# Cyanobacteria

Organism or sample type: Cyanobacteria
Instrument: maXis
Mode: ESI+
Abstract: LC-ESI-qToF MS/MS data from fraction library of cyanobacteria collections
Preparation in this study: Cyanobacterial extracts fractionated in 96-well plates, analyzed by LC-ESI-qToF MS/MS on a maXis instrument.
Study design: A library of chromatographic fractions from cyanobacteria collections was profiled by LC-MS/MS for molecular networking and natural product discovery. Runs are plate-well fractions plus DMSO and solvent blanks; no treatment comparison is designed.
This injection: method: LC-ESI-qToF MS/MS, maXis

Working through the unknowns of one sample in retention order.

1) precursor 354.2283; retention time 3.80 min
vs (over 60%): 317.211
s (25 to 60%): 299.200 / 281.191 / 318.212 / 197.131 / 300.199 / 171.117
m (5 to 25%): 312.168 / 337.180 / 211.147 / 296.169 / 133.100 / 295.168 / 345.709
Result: Tentative composition C19H32NO5+. Much of the strong signal is not assigned to this ion.

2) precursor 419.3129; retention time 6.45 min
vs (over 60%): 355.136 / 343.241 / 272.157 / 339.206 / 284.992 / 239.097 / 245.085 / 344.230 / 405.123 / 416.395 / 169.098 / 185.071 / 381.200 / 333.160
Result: Tentative composition C24H44NaO4+. Another ion of the same compound would help confirm this.

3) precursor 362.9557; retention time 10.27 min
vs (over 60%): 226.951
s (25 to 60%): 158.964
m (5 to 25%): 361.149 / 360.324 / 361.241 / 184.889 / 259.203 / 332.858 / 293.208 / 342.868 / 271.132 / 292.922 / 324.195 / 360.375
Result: Likely inorganic or metal-containing ion.

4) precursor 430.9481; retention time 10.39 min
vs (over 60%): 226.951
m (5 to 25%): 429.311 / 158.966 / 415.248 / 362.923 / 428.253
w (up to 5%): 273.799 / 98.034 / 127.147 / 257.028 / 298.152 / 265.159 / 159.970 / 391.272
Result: Likely inorganic or metal-containing ion. A better scan would help confirm this.

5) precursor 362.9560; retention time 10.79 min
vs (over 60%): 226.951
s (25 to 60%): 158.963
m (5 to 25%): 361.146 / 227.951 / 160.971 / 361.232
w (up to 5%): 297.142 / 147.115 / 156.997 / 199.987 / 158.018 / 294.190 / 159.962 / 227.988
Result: Likely inorganic or metal-containing ion.

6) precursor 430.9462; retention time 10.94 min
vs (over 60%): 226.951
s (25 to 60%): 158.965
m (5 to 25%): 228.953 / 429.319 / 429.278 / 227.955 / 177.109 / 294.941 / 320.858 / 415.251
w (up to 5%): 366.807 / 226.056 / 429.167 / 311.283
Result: Likely inorganic or metal-containing ion. A better scan would help confirm this.

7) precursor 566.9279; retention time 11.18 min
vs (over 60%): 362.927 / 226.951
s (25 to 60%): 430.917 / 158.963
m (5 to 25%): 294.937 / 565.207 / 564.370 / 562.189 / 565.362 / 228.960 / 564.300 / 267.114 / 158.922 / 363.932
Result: Likely inorganic or metal-containing ion. A better scan would help confirm this.

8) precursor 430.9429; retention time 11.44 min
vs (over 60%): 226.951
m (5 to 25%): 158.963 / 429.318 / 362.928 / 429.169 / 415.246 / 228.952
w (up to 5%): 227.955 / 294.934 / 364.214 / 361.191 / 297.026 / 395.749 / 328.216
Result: Likely inorganic or metal-containing ion.

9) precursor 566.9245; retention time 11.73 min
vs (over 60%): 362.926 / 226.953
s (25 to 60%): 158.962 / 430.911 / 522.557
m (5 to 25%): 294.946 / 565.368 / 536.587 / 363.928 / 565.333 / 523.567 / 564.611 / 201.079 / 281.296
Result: Likely inorganic or metal-containing ion. A better scan would help confirm this.

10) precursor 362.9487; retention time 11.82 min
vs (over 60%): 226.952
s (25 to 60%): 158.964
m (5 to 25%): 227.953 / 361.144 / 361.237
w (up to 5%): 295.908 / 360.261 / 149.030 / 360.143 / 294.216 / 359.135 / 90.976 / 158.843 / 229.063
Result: Likely inorganic or metal-containing ion.

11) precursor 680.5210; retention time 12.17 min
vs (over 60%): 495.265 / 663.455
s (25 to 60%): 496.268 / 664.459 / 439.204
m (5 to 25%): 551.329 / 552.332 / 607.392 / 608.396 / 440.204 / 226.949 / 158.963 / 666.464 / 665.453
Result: Likely inorganic or metal-containing ion. A better scan would help confirm this.

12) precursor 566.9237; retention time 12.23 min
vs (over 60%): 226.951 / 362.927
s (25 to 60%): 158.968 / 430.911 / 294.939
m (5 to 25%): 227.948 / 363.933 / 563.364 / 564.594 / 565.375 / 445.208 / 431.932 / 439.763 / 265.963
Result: Likely inorganic or metal-containing ion.

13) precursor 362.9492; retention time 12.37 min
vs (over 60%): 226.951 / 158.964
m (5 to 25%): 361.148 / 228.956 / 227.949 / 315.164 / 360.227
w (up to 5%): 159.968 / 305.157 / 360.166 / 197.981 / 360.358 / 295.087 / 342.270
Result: Likely inorganic or metal-containing ion.

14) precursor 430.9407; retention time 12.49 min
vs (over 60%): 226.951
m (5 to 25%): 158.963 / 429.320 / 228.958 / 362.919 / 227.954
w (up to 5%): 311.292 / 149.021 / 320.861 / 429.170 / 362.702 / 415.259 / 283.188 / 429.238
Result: Likely inorganic or metal-containing ion.
